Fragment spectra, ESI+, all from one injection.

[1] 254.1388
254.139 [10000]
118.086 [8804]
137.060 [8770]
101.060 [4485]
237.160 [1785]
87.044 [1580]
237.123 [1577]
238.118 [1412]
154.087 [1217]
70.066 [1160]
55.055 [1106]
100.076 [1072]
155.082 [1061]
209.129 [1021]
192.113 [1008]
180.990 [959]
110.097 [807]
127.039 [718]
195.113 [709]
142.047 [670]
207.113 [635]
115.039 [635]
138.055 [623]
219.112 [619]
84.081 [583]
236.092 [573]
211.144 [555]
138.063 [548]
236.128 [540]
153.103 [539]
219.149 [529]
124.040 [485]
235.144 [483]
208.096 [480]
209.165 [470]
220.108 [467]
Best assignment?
C13H20NO4+; most likely C13H19NO4 as [M+H]+. No structure assigned. Eluted at 0.7 min.
Peak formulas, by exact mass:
55.055 C4H7+ (C9H13NO4 lost)
70.066 C4H8N+ (C9H12O4 lost)
84.081 C5H10N+ (C8H10O4 lost)
87.044 C4H7O2+ (C9H13NO2 lost)
100.076 C5H10NO+ (C8H10O3 lost)
101.060 C5H9O2+ (C8H11NO2 lost)
110.097 C7H12N+ (C6H8O4 lost)
115.039 C5H7O3+ (C8H13NO lost)
118.086 C5H12NO2+ (C8H8O2 lost)
124.040 C6H6NO2+ (C7H14O2 lost)
127.039 C6H7O3+ (C7H13NO lost)
137.060 C8H9O2+ (C5H11NO2 lost)
138.055 C7H8NO2+ (C6H12O2 lost)
154.087 C8H12NO2+ (C5H8O2 lost)
208.096 C11H14NO3+ (C2H6O lost)
236.128 C13H18NO3+ (H2O lost)
254.139 C13H20NO4+ (precursor)

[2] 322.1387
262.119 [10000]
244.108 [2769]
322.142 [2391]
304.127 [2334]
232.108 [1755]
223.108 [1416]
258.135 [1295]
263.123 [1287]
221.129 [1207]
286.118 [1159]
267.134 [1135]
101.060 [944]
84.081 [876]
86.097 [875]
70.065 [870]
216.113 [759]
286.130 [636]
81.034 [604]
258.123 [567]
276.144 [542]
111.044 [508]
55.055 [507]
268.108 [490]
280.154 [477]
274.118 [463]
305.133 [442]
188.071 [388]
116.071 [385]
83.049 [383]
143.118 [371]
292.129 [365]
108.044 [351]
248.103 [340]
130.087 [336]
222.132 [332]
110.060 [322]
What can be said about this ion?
C15H20N3O5+; most likely C15H19N3O5 as [M+H]+. No structure assigned. Eluted at 0.7 min.
Peak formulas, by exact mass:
55.055 C4H7+
70.065 C4H8N+
81.034 C5H5O+
84.081 C5H10N+
86.097 C5H12N+
101.060 C5H9O2+
111.044 C6H7O2+
216.113 C12H14N3O+ (C3H6O4 lost)
221.129 C12H17N2O2+ (C3H3NO3 lost)
223.108 C11H15N2O3+ (C4H5NO2 lost)
232.108 C12H14N3O2+ (C3H6O3 lost)
244.108 C13H14N3O2+ (C2H6O3 lost)
262.119 C13H16N3O3+ (C2H4O2 lost)
267.134 C13H19N2O4+ (C2HNO lost)
268.108 C15H14N3O2+ (3 H2O lost)
274.118 C14H16N3O3+ (CH4O2 lost)
286.118 C15H16N3O3+ (2 H2O lost)
322.142 C15H20N3O5+ (precursor)

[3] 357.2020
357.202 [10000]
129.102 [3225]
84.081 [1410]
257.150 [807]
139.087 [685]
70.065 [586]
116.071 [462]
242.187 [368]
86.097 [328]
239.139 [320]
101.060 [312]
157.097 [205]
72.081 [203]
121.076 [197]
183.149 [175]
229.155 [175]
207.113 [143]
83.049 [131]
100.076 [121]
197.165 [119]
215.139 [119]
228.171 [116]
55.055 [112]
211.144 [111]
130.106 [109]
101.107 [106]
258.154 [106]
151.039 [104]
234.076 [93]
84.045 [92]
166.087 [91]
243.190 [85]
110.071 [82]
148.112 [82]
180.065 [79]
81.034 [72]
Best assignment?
Ranked ion formulas (unconfirmed): C17H29N2O6+, score 0.67. Under C17H29N2O6+: fragment formulas: 257.150 C12H21N2O4+, 239.139 C12H19N2O3+, 229.155 C11H21N2O3+, 207.113 C11H15N2O2+, 183.149 C10H19N2O+, 157.097 C7H13N2O2+, 139.087 C7H11N2O+, 129.102 C6H13N2O+, 121.076 C7H9N2+, 116.071 C5H10NO2+, 101.060 C5H9O2+, 86.097 C5H12N+, 84.081 C5H10N+, 83.049 C5H7O+, 72.081 C4H10N+, 70.065 C4H8N+. Eluted at 0.7 min.

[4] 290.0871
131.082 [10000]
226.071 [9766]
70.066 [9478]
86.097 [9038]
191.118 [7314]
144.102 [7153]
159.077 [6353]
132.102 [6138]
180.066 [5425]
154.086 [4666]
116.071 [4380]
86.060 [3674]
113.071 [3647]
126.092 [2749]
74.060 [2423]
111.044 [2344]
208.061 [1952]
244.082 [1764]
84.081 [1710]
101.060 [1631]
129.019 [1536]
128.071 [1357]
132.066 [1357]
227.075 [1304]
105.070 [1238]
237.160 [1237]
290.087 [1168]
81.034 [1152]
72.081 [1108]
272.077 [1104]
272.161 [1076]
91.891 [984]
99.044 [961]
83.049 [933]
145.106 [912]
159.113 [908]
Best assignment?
C11H16NO8+; most likely C11H15NO8 as [M+H]+. No structure assigned. Class: Carboxylic acids and derivatives. Eluted at 0.8 min.
Peak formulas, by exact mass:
70.066 C4H8N+
72.081 C4H10N+
74.060 C3H8NO+
81.034 C5H5O+
83.049 C5H7O+
84.081 C5H10N+
86.060 C4H8NO+
86.097 C5H12N+
99.044 C5H7O2+ (C6H9NO6 lost)
101.060 C5H9O2+ (C6H7NO6 lost)
105.070 C8H9+ (C3H7NO8 lost)
111.044 C6H7O2+ (C5H9NO6 lost)
116.071 C5H10NO2+ (C6H6O6 lost)
126.092 C7H12NO+ (C4H4O7 lost)
128.071 C6H10NO2+ (C5H6O6 lost)
129.019 C5H5O4+ (C6H11NO4 lost)
132.066 C5H10NO3+ (C6H6O5 lost)
144.102 C7H14NO2+ (C4H2O6 lost)
154.086 C8H12NO2+ (C3H4O6 lost)
180.066 C9H10NO3+ (C2H6O5 lost)
208.061 C10H10NO4+ (CH6O4 lost)
226.071 C10H12NO5+ (CH2O2 + H2O lost)
244.082 C10H14NO6+ (CH2O2 lost)
272.077 C11H14NO7+ (H2O lost)
290.087 C11H16NO8+ (precursor)

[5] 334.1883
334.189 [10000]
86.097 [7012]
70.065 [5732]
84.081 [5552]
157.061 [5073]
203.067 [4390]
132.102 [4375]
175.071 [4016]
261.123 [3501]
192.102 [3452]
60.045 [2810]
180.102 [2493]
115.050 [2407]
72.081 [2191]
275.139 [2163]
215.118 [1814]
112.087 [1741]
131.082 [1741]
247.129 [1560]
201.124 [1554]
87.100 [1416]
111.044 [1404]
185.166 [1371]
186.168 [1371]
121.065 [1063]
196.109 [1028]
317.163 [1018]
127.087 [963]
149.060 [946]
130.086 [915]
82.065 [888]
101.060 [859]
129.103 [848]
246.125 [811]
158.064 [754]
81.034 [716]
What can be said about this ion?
Ranked ion formulas (unconfirmed): C16H24N5O3+, score 0.69. The first would be C16H23N5O3 as [M+H]+. Under C16H24N5O3+: fragments: 275.139 C15H19N2O3+, 261.123 C14H17N2O3+, 215.118 C13H15N2O+, 201.124 C9H17N2O3+, 196.109 C9H14N3O2+, 192.102 C11H14NO2+, 185.166 C10H21N2O+, 180.102 C10H14NO2+, 157.061 C6H9N2O3+, 149.060 C9H9O2+, 132.102 C6H14NO2+, 131.082 C5H11N2O2+, 130.086 C6H12NO2+, 129.103 C6H13N2O+, 127.087 C6H11N2O+, 121.065 C8H9O+, 115.050 C4H7N2O2+, 112.087 C5H10N3+, 111.044 C6H7O2+, 101.060 C5H9O2+, 86.097 C5H12N+, 84.081 C5H10N+, 82.065 C5H8N+, 81.034 C5H5O+, 72.081 C4H10N+, 70.065 C4H8N+, 60.045 C2H6NO+. Eluted at 0.8 min.

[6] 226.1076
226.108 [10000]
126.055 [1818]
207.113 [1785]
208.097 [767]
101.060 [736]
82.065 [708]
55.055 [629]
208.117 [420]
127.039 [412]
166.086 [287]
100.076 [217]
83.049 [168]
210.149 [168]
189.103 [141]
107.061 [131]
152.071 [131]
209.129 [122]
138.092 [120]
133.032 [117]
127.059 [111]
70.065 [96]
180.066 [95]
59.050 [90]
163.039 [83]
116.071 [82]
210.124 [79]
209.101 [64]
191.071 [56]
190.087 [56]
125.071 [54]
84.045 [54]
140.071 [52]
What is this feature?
C11H16NO4+; most likely C11H15NO4 as [M+H]+. No structure assigned. Eluted at 0.8 min.
Peak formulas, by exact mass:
55.055 C4H7+ (C7H9NO4 lost)
59.050 C3H7O+ (C8H9NO3 lost)
70.065 C4H8N+ (C7H8O4 lost)
82.065 C5H8N+ (C6H8O4 lost)
83.049 C5H7O+ (C6H9NO3 lost)
100.076 C5H10NO+ (C6H6O3 lost)
101.060 C5H9O2+ (C6H7NO2 lost)
116.071 C5H10NO2+ (C6H6O2 lost)
126.055 C6H8NO2+ (C5H8O2 lost)
127.039 C6H7O3+ (C5H9NO lost)
138.092 C8H12NO+ (C3H4O3 lost)
152.071 C8H10NO2+ (C3H6O2 lost)
163.039 C9H7O3+ (C2H9NO lost)
166.086 C9H12NO2+ (C2H4O2 lost)
180.066 C9H10NO3+ (C2H6O lost)
208.097 C11H14NO3+ (H2O lost)
226.108 C11H16NO4+ (precursor)

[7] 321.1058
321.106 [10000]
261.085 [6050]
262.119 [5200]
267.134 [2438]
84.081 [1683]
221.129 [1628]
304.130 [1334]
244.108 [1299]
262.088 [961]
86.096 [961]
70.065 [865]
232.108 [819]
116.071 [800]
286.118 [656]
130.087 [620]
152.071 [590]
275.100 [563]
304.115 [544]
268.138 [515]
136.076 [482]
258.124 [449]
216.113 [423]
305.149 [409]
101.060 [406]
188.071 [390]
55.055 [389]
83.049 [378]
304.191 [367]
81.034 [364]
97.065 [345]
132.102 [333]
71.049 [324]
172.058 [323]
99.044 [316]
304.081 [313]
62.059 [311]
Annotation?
Tentative composition C13H18N2NaO6+. Another ion of the same compound would help confirm this. Eluted at 0.8 min.
Peak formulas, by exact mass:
55.055 C4H7+
62.059 C2H8NO+
70.065 C4H8N+
71.049 C4H7O+
81.034 C5H5O+
83.049 C5H7O+
84.081 C5H10N+
86.096 C5H12N+
97.065 C6H9O+
99.044 C5H7O2+
101.060 C5H9O2+
116.071 C5H10NO2+
130.087 C6H12NO2+ (C7H6NNaO4 lost)
132.102 C6H14NO2+ (C7H4NNaO4 lost)
136.076 C8H10NO+ (C5H8NNaO5 lost)
152.071 C8H10NO2+ (C5H8NNaO4 lost)
172.058 C5H11NNaO4+ (C8H7NO2 lost)
188.071 C11H10NO2+ (C2H8NNaO4 lost)
232.108 C12H17NaO3+•
261.085 C11H14N2NaO4+ (C2H4O2 lost)
275.100 C12H16N2NaO4+ (CH2O2 lost)
304.081 C13H15NNaO6+ (NH3 lost)
321.106 C13H18N2NaO6+ (precursor)

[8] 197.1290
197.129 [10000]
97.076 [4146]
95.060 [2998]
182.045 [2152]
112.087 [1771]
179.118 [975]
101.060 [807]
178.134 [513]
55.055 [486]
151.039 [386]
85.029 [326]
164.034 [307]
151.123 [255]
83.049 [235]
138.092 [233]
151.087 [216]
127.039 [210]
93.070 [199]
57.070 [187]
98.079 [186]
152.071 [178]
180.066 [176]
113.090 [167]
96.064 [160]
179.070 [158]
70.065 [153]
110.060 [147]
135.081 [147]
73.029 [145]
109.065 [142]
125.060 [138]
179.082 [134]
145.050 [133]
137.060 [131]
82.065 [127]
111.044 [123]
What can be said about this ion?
Tentative composition C10H17N2O2+. Eluted at 0.8 min.
Possible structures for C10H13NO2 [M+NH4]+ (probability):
Salsolinol, CC1NCCc2cc(O)c(O)cc21 17%
3,4-Methylenedioxyamphetamine (MDA), CC(N)Cc1ccc2c(c1)OCO2 4%
none of these 79%
Peak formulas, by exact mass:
55.055 C4H7+ (C6H10N2O2 lost)
57.070 C4H9+ (C6H8N2O2 lost)
83.049 C5H7O+ (C5H10N2O lost)
85.029 C4H5O2+ (C6H12N2 lost)
93.070 C7H9+ (C3H8N2O2 lost)
95.060 C5H7N2+ (C5H10O2 lost)
97.076 C5H9N2+ (C5H8O2 lost)
101.060 C5H9O2+ (C5H8N2 lost)
138.092 C8H12NO+ (C2H5NO lost)
151.087 C8H11N2O+ (C2H6O lost)
151.123 C9H15N2+ (CH2O2 lost)
152.071 C8H10NO2+ (C2H7N lost)
179.118 C10H15N2O+ (H2O lost)
197.129 C10H17N2O2+ (precursor)

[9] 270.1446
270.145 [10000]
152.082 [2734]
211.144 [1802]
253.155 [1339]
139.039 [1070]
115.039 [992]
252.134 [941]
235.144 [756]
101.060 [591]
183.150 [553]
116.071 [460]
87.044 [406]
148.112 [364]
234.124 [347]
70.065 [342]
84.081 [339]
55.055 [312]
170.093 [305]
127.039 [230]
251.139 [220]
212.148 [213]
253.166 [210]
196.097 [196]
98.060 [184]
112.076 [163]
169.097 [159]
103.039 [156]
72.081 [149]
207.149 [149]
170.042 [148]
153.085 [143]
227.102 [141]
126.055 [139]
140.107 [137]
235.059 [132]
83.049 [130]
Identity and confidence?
Tentative composition C12H20N3O4+. Eluted at 0.9 min.
Peak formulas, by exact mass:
55.055 C4H7+
70.065 C4H8N+
72.081 C4H10N+ (C8H10N2O4 lost)
83.049 C5H7O+ (C7H13N3O3 lost)
84.081 C5H10N+ (C7H10N2O4 lost)
87.044 C4H7O2+ (C8H13N3O2 lost)
98.060 C5H8NO+ (C7H12N2O3 lost)
101.060 C5H9O2+ (C7H11N3O2 lost)
103.039 C4H7O3+ (C8H13N3O lost)
112.076 C6H10NO+ (C6H10N2O3 lost)
115.039 C5H7O3+ (C7H13N3O lost)
116.071 C5H10NO2+ (C7H10N2O2 lost)
126.055 C6H8NO2+ (C6H12N2O2 lost)
127.039 C6H7O3+ (C6H13N3O lost)
139.039 C7H7O3+ (C5H13N3O lost)
140.107 C8H14NO+ (C4H6N2O3 lost)
148.112 C10H14N+ (C2H6N2O4 lost)
152.082 C7H10N3O+ (C5H10O3 lost)
169.097 C8H13N2O2+ (C4H7NO2 lost)
170.093 C7H12N3O2+ (C5H8O2 lost)
183.150 C10H19N2O+ (C2HNO3 lost)
196.097 C10H14NO3+ (C2H6N2O lost)
211.144 C11H19N2O2+ (CHNO2 lost)
227.102 C10H15N2O4+ (C2H5N lost)
234.124 C12H16N3O2+ (2 H2O lost)
252.134 C12H18N3O3+ (H2O lost)
270.145 C12H20N3O4+ (precursor)

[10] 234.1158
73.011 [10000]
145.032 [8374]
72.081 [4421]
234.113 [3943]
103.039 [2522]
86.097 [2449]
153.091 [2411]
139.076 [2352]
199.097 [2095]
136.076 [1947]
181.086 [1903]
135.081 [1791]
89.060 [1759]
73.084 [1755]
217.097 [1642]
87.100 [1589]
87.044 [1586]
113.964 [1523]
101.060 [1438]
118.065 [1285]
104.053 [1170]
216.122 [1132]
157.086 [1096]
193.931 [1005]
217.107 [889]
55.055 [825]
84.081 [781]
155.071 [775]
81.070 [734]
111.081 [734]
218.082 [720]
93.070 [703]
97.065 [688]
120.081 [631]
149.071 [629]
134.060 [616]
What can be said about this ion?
C10H20NO3S+; most likely C10H19NO3S as [M+H]+. No structure assigned. Class: Carboxylic acids and derivatives. A better scan would help confirm this. Eluted at 0.9 min.
Possible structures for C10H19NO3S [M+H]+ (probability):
C=CCSCC(NC(C)C(C)O)C(=O)O (in silico) 8%
C=CCSCC(NCC(O)CC)C(=O)O (in silico) 6%
none of these 86%
Peak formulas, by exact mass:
55.055 C4H7+ (C6H13NO3S lost)
72.081 C4H10N+ (C6H10O3S lost)
73.011 C3H5S+ (C7H15NO3 lost)
81.070 C6H9+ (C4H11NO3S lost)
84.081 C5H10N+ (C5H10O3S lost)
86.097 C5H12N+ (C5H8O3S lost)
87.044 C4H7O2+ (C6H13NOS lost)
89.060 C4H9O2+ (C6H11NOS lost)
93.070 C7H9+ (C3H11NO3S lost)
97.065 C6H9O+ (C4H11NO2S lost)
101.060 C5H9O2+ (C5H11NOS lost)
103.039 C4H7O3+ (C6H13NS lost)
104.053 C4H10NS+ (C6H10O3 lost)
111.081 C7H11O+ (C3H9NO2S lost)
118.065 C8H8N+ (C2H12O3S lost)
120.081 C8H10N+ (C2H10O3S lost)
134.060 C8H8NO+ (C2H12O2S lost)
135.081 C9H11O+ (CH9NO2S lost)
136.076 C8H10NO+ (C2H10O2S lost)
139.076 C8H11O2+ (C2H9NOS lost)
145.032 C6H9O2S+ (C4H11NO lost)
153.091 C9H13O2+ (CH7NOS lost)
155.071 C8H11O3+ (C2H9NS lost)
157.086 C8H13O3+ (C2H7NS lost)

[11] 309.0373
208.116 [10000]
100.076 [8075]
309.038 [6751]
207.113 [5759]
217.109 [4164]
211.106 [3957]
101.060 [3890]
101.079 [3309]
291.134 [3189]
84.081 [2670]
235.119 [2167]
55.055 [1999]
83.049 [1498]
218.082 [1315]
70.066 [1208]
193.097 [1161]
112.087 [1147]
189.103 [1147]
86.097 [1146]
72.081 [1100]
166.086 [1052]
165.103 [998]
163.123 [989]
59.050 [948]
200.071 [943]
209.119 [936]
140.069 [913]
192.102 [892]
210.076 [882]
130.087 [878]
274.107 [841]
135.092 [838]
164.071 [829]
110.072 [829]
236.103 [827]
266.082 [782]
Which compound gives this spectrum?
By mass alone: 101.060 C5H9O2+, 100.076 C5H10NO+, 86.097 C5H12N+, 84.081 C5H10N+, 83.049 C5H7O+, 72.081 C4H10N+, 70.066 C4H8N+, 59.050 C3H7O+, 55.055 C4H7+. Eluted at 1.0 min.

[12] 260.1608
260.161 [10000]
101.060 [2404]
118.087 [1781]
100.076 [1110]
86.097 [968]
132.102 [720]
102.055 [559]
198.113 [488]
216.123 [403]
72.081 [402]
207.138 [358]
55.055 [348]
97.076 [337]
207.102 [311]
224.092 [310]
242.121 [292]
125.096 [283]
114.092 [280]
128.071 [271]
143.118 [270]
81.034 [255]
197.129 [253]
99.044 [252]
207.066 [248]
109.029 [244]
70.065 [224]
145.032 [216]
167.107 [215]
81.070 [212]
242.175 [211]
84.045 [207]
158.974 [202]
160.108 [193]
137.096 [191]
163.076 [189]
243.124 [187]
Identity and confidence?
Tentative composition C11H22N3O4+. Eluted at 1.0 min.
Peak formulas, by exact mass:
55.055 C4H7+
70.065 C4H8N+ (C7H14N2O4 lost)
72.081 C4H10N+ (C7H12N2O4 lost)
81.034 C5H5O+ (C6H17N3O3 lost)
81.070 C6H9+ (C5H13N3O4 lost)
84.045 C4H6NO+ (C7H16N2O3 lost)
86.097 C5H12N+ (C6H10N2O4 lost)
97.076 C5H9N2+ (C6H13NO4 lost)
99.044 C5H7O2+ (C6H15N3O2 lost)
100.076 C5H10NO+ (C6H12N2O3 lost)
101.060 C5H9O2+ (C6H13N3O2 lost)
102.055 C4H8NO2+ (C7H14N2O2 lost)
109.029 C6H5O2+ (C5H17N3O2 lost)
114.092 C6H12NO+ (C5H10N2O3 lost)
118.087 C5H12NO2+ (C6H10N2O2 lost)
125.096 C8H13O+ (C3H9N3O3 lost)
128.071 C6H10NO2+ (C5H12N2O2 lost)
132.102 C6H14NO2+ (C5H8N2O2 lost)
137.096 C9H13O+ (C2H9N3O3 lost)
143.118 C7H15N2O+ (C4H7NO3 lost)
160.108 C6H14N3O2+ (C5H8O2 lost)
163.076 C10H11O2+ (CH11N3O2 lost)
167.107 C10H15O2+ (CH7N3O2 lost)
197.129 C10H17N2O2+ (CH5NO2 lost)
198.113 C10H16NO3+ (CH6N2O lost)
216.123 C10H18NO4+ (CH4N2 lost)
260.161 C11H22N3O4+ (precursor)

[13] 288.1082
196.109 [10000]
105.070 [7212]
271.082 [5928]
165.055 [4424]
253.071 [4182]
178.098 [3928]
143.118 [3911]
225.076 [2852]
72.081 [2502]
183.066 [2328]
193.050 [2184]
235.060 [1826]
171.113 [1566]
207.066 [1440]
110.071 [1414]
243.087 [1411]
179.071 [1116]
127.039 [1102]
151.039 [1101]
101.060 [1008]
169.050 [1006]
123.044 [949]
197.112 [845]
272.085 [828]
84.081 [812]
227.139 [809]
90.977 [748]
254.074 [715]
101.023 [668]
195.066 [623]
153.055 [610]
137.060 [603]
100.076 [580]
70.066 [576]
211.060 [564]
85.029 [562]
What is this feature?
Composition C12H18NO7+; not identified further. Eluted at 1.0 min.
Peak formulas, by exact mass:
85.029 C4H5O2+
101.023 C4H5O3+ (C8H13NO4 lost)
101.060 C5H9O2+ (C7H9NO5 lost)
105.070 C8H9+ (C4H9NO7 lost)
123.044 C7H7O2+ (C5H11NO5 lost)
127.039 C6H7O3+ (C6H11NO4 lost)
137.060 C8H9O2+ (C4H9NO5 lost)
151.039 C8H7O3+ (C4H11NO4 lost)
153.055 C8H9O3+ (C4H9NO4 lost)
165.055 C9H9O3+ (C3H9NO4 lost)
169.050 C8H9O4+ (C4H9NO3 lost)
179.071 C10H11O3+ (C2H7NO4 lost)
183.066 C9H11O4+ (C3H7NO3 lost)
193.050 C10H9O4+ (C2H9NO3 lost)
195.066 C10H11O4+ (C2H7NO3 lost)
207.066 C11H11O4+ (CH7NO3 lost)
211.060 C10H11O5+ (C2H7NO2 lost)
225.076 C11H13O5+ (CH5NO2 lost)
235.060 C12H11O5+ (2 H2O + NH3 lost)
243.087 C11H15O6+ (CH3NO lost)
253.071 C12H13O6+ (H2O + NH3 lost)
271.082 C12H15O7+ (NH3 lost)

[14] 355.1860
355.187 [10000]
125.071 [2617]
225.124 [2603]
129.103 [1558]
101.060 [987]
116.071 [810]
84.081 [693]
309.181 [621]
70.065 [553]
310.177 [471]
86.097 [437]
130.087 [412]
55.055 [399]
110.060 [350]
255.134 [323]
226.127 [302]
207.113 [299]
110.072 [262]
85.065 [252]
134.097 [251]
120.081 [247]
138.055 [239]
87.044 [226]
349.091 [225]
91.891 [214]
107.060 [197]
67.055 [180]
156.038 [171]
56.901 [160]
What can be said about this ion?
Tentative composition C17H27N2O6+. Eluted at 1.0 min.
Possible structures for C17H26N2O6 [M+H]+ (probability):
CC(C)(CO)C(O)C(=O)NCCC(=O)NCCc1ccc(O)c(O)c1 7%
CC(C)CC1C(=O)N2CCCC2C2(O)OC(C(=O)O)(C(C)C)C(=O)N12 3%
none of these 90%
Peak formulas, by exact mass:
55.055 C4H7+
67.055 C5H7+
70.065 C4H8N+
84.081 C5H10N+
85.065 C5H9O+
86.097 C5H12N+
87.044 C4H7O2+
101.060 C5H9O2+
107.060 C6H7N2+
110.060 C6H8NO+
116.071 C5H10NO2+
120.081 C8H10N+
125.071 C6H9N2O+
129.103 C6H13N2O+
130.087 C6H12NO2+
134.097 C9H12N+
138.055 C7H8NO2+
207.113 C11H15N2O2+ (C6H12O4 lost)
225.124 C11H17N2O3+ (C6H10O3 lost)
255.134 C12H19N2O4+ (C5H8O2 lost)
309.181 C16H25N2O4+ (CH2O2 lost)
355.187 C17H27N2O6+ (precursor)

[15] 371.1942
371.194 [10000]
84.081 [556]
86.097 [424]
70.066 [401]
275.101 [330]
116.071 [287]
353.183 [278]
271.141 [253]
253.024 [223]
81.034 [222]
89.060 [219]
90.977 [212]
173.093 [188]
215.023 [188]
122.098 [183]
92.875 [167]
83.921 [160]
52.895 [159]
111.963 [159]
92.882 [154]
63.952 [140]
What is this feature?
Tentative composition C19H28N2NaO4+. Eluted at 1.1 min.
Peak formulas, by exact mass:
70.066 C4H8N+
81.034 C5H5O+
84.081 C5H10N+
86.097 C5H12N+
116.071 C5H10NO2+
122.098 C8H12N+
173.093 C7H13N2O3+ (C12H15NaO lost)
275.101 C12H16N2NaO4+ (C7H12 lost)
353.183 C19H26N2NaO3+ (H2O lost)
371.194 C19H28N2NaO4+ (precursor)

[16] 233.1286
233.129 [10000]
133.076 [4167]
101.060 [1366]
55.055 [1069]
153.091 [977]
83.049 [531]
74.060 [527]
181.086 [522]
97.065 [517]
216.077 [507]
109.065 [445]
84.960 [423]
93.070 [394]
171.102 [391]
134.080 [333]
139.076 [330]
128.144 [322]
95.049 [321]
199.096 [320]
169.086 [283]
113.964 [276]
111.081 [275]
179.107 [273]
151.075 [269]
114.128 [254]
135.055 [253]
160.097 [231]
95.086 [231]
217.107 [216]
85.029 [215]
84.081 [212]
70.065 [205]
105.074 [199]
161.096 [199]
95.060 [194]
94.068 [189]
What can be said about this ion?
Tentative composition C13H17N2O2+. Eluted at 1.1 min.
Peak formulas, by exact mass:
55.055 C4H7+ (C9H10N2O2 lost)
70.065 C4H8N+ (C9H9NO2 lost)
74.060 C3H8NO+ (C10H9NO lost)
83.049 C5H7O+ (C8H10N2O lost)
84.081 C5H10N+ (C8H7NO2 lost)
85.029 C4H5O2+ (C9H12N2 lost)
93.070 C7H9+ (C6H8N2O2 lost)
95.049 C6H7O+ (C7H10N2O lost)
95.060 C5H7N2+ (C8H10O2 lost)
95.086 C7H11+ (C6H6N2O2 lost)
97.065 C6H9O+ (C7H8N2O lost)
101.060 C5H9O2+ (C8H8N2 lost)
109.065 C7H9O+ (C6H8N2O lost)
111.081 C7H11O+ (C6H6N2O lost)
133.076 C8H9N2+ (C5H8O2 lost)
135.055 C7H7N2O+ (C6H10O lost)
139.076 C8H11O2+ (C5H6N2 lost)
151.075 C9H11O2+ (C4H6N2 lost)
153.091 C9H13O2+ (C4H4N2 lost)
161.096 C11H13O+ (C2H4N2O lost)
179.107 C11H15O2+ (C2H2N2 lost)
233.129 C13H17N2O2+ (precursor)

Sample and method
Species: Homo sapiens
Mass spectrometer: Q Exactive
Study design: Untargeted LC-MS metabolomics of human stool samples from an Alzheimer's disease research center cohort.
Material: stool
Study: U19 Stanford ADRC Samples
